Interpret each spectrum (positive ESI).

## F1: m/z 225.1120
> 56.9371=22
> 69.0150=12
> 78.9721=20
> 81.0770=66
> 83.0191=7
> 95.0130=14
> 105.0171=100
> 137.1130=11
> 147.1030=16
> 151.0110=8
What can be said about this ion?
Ion formula C12H17O4+; adduct and structure open. A better scan would help confirm this. Elutes at 2250 s.

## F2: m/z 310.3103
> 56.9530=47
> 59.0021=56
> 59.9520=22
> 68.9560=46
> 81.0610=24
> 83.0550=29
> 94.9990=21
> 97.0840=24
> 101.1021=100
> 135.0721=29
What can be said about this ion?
Ion formula probably C20H40NO+. A better scan would help confirm this. Much of the strong signal is not assigned to this ion. Elutes at 2250 s.

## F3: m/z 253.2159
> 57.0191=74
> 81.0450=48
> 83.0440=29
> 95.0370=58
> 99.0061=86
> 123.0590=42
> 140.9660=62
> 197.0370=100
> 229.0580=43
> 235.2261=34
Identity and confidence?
No confident match or formula. Elutes at 2252 s.

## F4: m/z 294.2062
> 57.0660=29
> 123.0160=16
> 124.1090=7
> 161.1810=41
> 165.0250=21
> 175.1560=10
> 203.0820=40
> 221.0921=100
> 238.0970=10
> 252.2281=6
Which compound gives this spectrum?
Ion formula probably C17H28NO3+. Much of the strong signal is not assigned to this ion. Elutes at 2250 s.

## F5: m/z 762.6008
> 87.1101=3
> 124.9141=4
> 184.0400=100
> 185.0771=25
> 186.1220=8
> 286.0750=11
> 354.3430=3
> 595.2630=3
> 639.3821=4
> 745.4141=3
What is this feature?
Ion formula probably C42H85NO8P+. Elutes at 2250 s.

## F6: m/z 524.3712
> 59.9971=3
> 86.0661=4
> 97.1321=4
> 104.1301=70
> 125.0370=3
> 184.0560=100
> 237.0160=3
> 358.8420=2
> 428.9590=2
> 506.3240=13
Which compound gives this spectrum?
Ion formula C26H55NO7P+; adduct and structure open. A better scan would help confirm this. Elutes at 2250 s.

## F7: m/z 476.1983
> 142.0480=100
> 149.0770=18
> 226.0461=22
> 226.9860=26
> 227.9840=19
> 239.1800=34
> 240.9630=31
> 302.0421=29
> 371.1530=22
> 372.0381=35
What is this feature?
Unassigned. Elutes at 2252 s.

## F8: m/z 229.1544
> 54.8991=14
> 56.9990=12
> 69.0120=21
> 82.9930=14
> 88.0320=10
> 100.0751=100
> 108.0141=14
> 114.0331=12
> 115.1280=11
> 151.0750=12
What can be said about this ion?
Ion formula probably C11H21N2O3+. Elutes at 2251 s.
Assigned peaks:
100.0751 = C5H10NO+
151.0750 = C9H11O2+

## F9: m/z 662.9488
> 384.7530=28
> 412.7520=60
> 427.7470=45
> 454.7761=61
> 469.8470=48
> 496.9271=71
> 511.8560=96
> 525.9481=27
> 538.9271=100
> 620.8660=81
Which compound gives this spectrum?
Reads as inorganic or metal-containing ion. Elutes at 2252 s.

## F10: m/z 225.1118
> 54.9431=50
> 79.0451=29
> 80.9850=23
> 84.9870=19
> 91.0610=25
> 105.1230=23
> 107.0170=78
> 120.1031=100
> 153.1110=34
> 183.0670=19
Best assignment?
Ion formula C12H17O4+; adduct and structure open. A better scan would help confirm this. Much of the strong signal is not assigned to this ion. Elutes at 2251 s.

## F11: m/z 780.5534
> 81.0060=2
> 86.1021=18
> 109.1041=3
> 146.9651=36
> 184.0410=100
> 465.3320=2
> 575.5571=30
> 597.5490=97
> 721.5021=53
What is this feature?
Likely the lipid PC 34:2 (C42H80NO8P, [M+Na]+). This ion alone may not settle the call. Elutes at 2253 s.
Assigned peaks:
721.5021 = C39H73NNaO7P+•

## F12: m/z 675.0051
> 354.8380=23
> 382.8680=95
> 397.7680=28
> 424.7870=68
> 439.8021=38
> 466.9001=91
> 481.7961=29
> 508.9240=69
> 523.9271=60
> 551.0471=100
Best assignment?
Reads as inorganic or metal-containing ion. Elutes at 2253 s.

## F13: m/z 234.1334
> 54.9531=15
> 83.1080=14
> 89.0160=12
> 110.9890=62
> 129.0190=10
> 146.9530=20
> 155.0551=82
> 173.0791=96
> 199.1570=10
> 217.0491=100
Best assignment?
Ion formula probably C10H20NO5+. Much of the strong signal is not assigned to this ion. Elutes at 2249 s.

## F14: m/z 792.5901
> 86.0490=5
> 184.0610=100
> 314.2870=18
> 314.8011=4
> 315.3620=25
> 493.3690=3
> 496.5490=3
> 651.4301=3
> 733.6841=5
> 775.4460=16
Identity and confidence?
Ion formula probably C46H83NO7P+. Elutes at 2250 s.

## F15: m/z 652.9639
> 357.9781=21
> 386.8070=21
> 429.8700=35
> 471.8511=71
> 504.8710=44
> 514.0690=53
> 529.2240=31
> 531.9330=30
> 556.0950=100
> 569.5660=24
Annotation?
Reads as inorganic or metal-containing ion. Elutes at 2251 s.

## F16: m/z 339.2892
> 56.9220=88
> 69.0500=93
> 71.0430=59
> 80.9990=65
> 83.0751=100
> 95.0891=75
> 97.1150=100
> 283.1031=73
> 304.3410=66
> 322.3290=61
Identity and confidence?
Ion formula probably C21H39O3+. A better scan would help confirm this. Much of the strong signal is not assigned to this ion. Elutes at 2249 s.

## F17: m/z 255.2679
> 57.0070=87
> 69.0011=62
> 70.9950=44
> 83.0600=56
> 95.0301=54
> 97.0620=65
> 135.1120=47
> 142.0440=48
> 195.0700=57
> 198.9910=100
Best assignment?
No annotation. Elutes at 2252 s.

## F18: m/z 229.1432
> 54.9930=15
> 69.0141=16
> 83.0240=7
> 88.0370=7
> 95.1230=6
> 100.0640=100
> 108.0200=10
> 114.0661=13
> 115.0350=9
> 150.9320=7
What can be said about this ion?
Not annotated. Elutes at 2249 s.

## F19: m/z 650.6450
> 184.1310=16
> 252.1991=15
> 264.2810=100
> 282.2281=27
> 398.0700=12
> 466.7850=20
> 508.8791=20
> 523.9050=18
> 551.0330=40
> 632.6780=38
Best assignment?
A weak lead: Cer 42:0;O3, C42H85NO4, [M+H-H2O]+. Much of the strong signal is not assigned to this ion. Elutes at 2252 s.

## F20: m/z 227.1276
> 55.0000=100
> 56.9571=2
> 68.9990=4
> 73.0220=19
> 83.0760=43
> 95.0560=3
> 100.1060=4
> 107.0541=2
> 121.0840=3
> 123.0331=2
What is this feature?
Ion formula C12H19O4+; adduct and structure open. A better scan would help confirm this. Much of the strong signal is not assigned to this ion. Elutes at 2249 s.

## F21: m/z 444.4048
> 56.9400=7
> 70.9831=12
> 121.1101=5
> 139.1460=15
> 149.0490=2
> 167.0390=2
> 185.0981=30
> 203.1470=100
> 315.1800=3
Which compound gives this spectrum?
Ion formula probably C26H54NO4+. This ion alone may not settle the call. Much of the strong signal is not assigned to this ion. Elutes at 2252 s.

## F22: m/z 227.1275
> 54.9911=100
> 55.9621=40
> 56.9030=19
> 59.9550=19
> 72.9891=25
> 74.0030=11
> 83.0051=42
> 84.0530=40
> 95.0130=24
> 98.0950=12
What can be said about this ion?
Ion formula C12H19O4+; adduct and structure open. A better scan would help confirm this. Much of the strong signal is not assigned to this ion. Elutes at 2250 s.

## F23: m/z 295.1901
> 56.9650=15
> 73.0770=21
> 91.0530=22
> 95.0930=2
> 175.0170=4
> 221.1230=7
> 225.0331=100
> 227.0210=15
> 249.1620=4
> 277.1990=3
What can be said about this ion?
Reads as siloxane background ion. A better scan would help confirm this. Elutes at 2251 s.

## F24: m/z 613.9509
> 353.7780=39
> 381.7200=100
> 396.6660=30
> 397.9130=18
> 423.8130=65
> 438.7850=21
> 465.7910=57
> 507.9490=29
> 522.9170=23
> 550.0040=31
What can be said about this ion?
Reads as inorganic or metal-containing ion. Elutes at 2251 s.

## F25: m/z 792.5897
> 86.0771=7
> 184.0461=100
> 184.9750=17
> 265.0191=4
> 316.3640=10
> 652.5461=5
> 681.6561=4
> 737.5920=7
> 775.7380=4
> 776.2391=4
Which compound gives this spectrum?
Ion formula probably C46H83NO7P+. Elutes at 2252 s.

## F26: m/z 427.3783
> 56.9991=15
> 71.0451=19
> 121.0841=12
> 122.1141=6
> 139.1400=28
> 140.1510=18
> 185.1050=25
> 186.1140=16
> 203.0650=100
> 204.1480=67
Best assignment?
Ion formula C26H51O4+; adduct and structure open. A better scan would help confirm this. Much of the strong signal is not assigned to this ion. Elutes at 2252 s.

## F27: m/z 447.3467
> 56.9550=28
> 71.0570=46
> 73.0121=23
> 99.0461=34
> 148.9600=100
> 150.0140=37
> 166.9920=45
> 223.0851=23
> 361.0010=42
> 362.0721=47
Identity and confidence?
Ion formula probably C28H47O4+. Much of the strong signal is not assigned to this ion. Elutes at 2249 s.

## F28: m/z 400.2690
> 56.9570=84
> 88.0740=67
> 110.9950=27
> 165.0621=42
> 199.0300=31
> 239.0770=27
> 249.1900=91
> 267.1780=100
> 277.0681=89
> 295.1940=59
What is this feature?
Ion formula probably C21H38NO6+. Much of the strong signal is not assigned to this ion. Elutes at 2248 s.

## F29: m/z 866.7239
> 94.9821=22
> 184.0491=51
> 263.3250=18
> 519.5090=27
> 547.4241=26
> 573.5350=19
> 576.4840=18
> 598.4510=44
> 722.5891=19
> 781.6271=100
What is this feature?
Ion formula probably C55H96NO6+. Elutes at 2249 s.

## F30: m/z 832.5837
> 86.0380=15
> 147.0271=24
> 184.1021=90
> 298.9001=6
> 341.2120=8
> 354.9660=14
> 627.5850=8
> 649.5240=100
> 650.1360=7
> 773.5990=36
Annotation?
Ion formula C46H84NNaO8P+; adduct and structure open. A better scan would help confirm this. Elutes at 2249 s.

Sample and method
Sample origin: Homo sapiens
Acquired on: Orbitrap Eclipse
Study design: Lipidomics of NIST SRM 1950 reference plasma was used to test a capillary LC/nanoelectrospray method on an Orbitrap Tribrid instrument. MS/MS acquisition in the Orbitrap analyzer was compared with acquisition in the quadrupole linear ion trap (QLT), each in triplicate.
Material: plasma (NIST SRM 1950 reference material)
Method: MS/MS in quadrupole linear ion trap
Title: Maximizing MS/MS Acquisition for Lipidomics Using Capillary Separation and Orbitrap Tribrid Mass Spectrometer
